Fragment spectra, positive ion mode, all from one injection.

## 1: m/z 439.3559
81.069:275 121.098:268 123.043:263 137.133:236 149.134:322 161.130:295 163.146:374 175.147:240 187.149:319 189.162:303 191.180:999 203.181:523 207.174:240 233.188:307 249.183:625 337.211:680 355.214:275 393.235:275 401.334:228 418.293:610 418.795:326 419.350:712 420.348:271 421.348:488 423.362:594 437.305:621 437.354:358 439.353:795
Losses from the precursor: HF to 419.350. By mass alone: 137.133 C10H17+, 81.069 C6H9+. Observed at 9.2 min.

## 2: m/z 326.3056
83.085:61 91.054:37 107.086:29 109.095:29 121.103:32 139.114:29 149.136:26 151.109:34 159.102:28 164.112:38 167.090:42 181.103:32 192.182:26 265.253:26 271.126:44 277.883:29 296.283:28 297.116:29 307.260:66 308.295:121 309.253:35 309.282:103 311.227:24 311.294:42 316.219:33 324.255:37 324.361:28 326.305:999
The ion is C20H40NO2+. Observed at 9.3 min.

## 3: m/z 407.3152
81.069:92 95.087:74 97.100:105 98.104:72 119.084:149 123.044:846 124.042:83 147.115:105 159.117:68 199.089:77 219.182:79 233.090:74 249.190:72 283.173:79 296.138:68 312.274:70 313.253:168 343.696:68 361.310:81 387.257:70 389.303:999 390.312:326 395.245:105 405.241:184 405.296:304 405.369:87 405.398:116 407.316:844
C25H43O4+; most likely C25H42O4 as [M+H]+. No structure assigned. Observed at 9.3 min.
Peak formulas, by exact mass: 81.069: C6H9+; 123.044: C7H7O2+; 159.117: C12H15+; 313.253: C22H33O+ (C3H10O3 lost); 361.310: C24H41O2+ (CH2O2 lost); 389.303: C25H41O3+ (H2O lost); 390.312: C25H42O3+•; 407.316: precursor

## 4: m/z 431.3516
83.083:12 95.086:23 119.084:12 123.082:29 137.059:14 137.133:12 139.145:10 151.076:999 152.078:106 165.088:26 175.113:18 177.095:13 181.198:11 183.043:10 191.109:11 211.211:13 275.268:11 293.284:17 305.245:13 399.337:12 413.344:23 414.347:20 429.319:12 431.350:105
C28H47O3+; most likely C28H46O3 as [M+H]+. No structure assigned. A better scan would help confirm this. Observed at 9.3 min.
Peak formulas, by exact mass: 151.076: C9H11O2+; 431.350: precursor
Chance of each structure for C28H46O3 [M+H]+: Cc1c(O)cc2c(c1C)OC(C)(C(=O)CCC(C)CCCC(C)CCCC(C)C)CC2 (in silico), p=7%; Cc1c(O)cc2c(c1C)OC(C)(CCCC(C)CCCC(C)CCCC(C)C)CC2=O, p=4%; other, p=89%

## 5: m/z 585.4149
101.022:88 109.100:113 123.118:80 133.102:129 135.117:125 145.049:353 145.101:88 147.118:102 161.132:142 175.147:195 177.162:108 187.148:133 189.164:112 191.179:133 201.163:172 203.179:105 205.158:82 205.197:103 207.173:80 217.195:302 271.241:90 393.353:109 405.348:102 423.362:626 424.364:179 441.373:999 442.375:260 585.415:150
Ion formula probably C36H57O6+. Observed at 9.3 min.
Peak formulas, by exact mass: 101.022: C4H5O3+; 109.100: C8H13+; 123.118: C9H15+; 133.102: C10H13+; 135.117: C10H15+; 145.049: C6H9O4+; 145.101: C11H13+; 161.132: C12H17+; 175.147: C13H19+; 187.148: C14H19+; 189.164: C14H21+; 191.179: C14H23+; 201.163: C15H21+; 203.179: C15H23+; 205.158: C14H21O+; 217.195: C16H25+; 271.241: C20H31+; 423.362: C30H47O+; 441.373: C30H49O2+; 585.415: precursor

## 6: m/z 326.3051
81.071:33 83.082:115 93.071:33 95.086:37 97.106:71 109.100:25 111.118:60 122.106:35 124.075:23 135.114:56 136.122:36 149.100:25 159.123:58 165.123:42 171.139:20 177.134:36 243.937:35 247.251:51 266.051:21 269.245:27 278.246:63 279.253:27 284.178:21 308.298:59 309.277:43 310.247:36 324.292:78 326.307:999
By mass alone: 95.086 C7H11+, 93.071 C7H9+. Observed at 9.3 min.

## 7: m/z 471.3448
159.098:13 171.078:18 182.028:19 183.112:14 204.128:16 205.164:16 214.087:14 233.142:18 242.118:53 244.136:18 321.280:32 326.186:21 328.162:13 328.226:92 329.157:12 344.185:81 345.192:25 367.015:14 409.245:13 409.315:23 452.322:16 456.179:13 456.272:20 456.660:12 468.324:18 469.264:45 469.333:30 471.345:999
Unknown. Observed at 9.3 min.

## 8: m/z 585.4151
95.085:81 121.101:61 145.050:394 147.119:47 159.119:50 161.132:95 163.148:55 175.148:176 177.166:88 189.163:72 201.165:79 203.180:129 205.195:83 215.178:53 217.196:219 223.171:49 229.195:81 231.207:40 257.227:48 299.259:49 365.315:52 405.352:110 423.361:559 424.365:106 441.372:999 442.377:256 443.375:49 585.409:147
Ion formula probably C36H57O6+. Observed at 9.3 min.
Peak formulas, by exact mass: 95.085: C7H11+; 121.101: C9H13+; 145.050: C6H9O4+; 161.132: C12H17+; 163.148: C12H19+; 175.148: C13H19+; 203.180: C15H23+; 205.195: C15H25+; 217.196: C16H25+; 229.195: C17H25+; 257.227: C19H29+; 299.259: C18H35O3+; 405.352: C30H45+; 423.361: C30H47O+; 441.372: C30H49O2+; 585.409: precursor

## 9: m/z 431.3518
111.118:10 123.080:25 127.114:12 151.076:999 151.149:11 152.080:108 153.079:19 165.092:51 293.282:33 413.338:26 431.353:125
C28H47O3+; most likely C28H46O3 as [M+H]+. No structure assigned. Observed at 9.3 min.
Peak formulas, by exact mass: 151.076: C9H11O2+; 431.353: precursor
Chance of each structure for C28H46O3 [M+H]+: Cc1c(O)cc2c(c1C)OC(C)(CCCC(C)CCCC(C)CCCC(C)C=O)CC2 (in silico), p=8%; Cc1c(O)cc2c(c1C)OC(C)(CCCC(C)CCCC(C)CCCC(C)C)CC2=O, p=4%; Cc1c(O)cc2c(c1C)OC(C)(CCCC(C)CCCC(C)CCC1OC1(C)C)CC2 (in silico), p=3%; other, p=85%

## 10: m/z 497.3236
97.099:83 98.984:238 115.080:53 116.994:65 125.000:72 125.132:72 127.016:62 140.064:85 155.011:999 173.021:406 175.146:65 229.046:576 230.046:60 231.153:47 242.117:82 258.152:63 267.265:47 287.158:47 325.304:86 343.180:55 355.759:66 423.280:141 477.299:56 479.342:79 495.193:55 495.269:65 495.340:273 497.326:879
Likely the lipid LPG O-18:1 (C24H49O8P, [M+H]+). Observed at 9.3 min.
Peak formulas, by exact mass: 98.984: H4O4P+; 125.000: C2H6O4P+; 125.132: C9H17+; 127.016: C2H8O4P+; 155.011: C3H8O5P+; 173.021: C3H10O6P+; 229.046: C6H14O7P+; 497.326: precursor

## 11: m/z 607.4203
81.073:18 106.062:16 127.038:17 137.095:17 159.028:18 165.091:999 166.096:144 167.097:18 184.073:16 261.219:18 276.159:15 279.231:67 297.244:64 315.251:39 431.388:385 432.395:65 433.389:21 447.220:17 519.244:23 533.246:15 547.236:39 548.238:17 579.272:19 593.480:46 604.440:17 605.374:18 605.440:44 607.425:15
C35H59O8+; most likely C35H58O8 as [M+H]+. No structure assigned. Class: Prenol lipids. Observed at 9.3 min.
Peak formulas, by exact mass: 165.091: C10H13O2+; 279.231: C18H31O2+; 297.244: C18H33O3+; 431.388: C29H51O2+; 607.425: precursor

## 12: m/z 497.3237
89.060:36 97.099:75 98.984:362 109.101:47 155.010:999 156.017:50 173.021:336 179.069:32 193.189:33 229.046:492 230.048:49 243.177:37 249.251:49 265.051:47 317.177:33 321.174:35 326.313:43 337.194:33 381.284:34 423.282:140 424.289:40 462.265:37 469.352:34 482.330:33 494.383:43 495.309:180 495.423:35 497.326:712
Likely the lipid LPG O-18:1 (C24H49O8P, [M+H]+). Observed at 9.3 min.
Peak formulas, by exact mass: 98.984: H4O4P+; 109.101: C8H13+; 155.010: C3H8O5P+; 173.021: C3H10O6P+; 229.046: C6H14O7P+; 497.326: precursor

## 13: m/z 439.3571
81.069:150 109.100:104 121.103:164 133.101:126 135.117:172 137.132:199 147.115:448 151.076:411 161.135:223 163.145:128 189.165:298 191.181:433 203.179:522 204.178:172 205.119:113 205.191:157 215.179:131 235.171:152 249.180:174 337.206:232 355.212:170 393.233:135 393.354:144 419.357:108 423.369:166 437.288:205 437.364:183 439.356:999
The ion is C30H47O2+. Observed at 9.3 min.

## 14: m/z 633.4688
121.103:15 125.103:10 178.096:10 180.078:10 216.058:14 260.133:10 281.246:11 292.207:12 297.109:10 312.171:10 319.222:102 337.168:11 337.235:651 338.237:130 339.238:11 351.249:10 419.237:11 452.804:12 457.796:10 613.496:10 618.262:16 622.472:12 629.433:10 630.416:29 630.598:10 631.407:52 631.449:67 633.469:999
Ion formula probably C36H66NaO7+. A better scan would help confirm this. Observed at 9.3 min.
Peak formulas, by exact mass: 337.235: C18H34NaO4+; 633.469: precursor

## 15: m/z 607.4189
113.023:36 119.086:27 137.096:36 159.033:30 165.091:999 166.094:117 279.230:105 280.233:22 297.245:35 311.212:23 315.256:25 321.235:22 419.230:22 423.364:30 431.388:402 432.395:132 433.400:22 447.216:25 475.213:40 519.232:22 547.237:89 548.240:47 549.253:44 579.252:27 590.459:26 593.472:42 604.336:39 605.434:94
Ion formula probably C35H59O8+. A better scan would help confirm this. Observed at 9.3 min.
Peak formulas, by exact mass: 165.091: C10H13O2+; 431.388: C29H51O2+; 432.395: C29H52O2+•

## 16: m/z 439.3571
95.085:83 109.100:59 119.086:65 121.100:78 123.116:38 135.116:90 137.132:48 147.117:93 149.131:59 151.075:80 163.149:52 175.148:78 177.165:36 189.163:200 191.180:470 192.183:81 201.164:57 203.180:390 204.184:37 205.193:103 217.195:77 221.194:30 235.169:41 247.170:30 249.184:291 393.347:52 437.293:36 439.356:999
The ion is C30H47O2+. Observed at 9.4 min.
Peak formulas, by exact mass: 95.085: C7H11+; 109.100: C8H13+; 121.100: C9H13+; 123.116: C9H15+; 135.116: C10H15+; 137.132: C10H17+; 147.117: C11H15+; 151.075: C9H11O2+; 163.149: C12H19+; 175.148: C13H19+; 189.163: C14H21+; 201.164: C15H21+; 203.180: C15H23+; 217.195: C16H25+; 235.169: C15H23O2+; 247.170: C16H23O2+; 249.184: C16H25O2+

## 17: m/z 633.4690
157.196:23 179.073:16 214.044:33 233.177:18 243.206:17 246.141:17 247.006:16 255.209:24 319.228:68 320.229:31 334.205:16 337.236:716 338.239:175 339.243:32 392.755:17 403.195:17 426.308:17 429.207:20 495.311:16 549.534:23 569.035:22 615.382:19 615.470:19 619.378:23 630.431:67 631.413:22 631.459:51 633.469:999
Ion formula probably C36H66NaO7+. A better scan would help confirm this. Observed at 9.4 min.

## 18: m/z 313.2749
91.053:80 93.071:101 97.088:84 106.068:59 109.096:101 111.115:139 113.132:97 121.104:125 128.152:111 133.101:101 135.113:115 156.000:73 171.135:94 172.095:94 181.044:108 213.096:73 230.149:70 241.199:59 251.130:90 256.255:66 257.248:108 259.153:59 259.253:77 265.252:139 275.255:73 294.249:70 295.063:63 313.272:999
Ion formula probably C19H37O3+. A better scan would help confirm this. Observed at 9.4 min.

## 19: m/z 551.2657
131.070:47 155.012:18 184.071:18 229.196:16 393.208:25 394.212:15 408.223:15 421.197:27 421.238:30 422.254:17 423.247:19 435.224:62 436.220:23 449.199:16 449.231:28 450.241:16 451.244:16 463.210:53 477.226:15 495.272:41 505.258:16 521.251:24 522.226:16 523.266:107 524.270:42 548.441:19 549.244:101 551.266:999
Losses from the precursor: CH2O2 to 505.258. Observed at 9.5 min.

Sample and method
Sample origin: Mus musculus
Instrument: maXis
Preparation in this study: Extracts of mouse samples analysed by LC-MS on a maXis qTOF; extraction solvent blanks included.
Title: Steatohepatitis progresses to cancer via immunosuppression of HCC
